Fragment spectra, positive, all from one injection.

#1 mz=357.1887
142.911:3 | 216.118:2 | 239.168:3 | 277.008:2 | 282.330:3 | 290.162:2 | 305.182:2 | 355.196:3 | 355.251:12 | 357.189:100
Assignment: Ion formula probably C18H29O7+. A better scan would help confirm this. Eluted at 206 s.

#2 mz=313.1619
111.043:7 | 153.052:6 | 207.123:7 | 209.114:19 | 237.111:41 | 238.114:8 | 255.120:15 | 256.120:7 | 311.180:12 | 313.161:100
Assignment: Ion formula probably C14H26NaO6+. Eluted at 205 s.

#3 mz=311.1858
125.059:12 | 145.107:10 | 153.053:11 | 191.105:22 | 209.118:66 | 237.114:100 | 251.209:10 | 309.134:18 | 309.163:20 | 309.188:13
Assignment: Ion formula probably C17H27O5+. A better scan would help confirm this. Eluted at 206 s.

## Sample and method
Organism: Homo sapiens
MS platform: maXis
Preparation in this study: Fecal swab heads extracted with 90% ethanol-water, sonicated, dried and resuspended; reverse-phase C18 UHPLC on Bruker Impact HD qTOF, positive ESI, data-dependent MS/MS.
Sample metadata: extract: 90% ethanol-water; material: feces (swab extract)
Study: AMG Veg 500 09222016
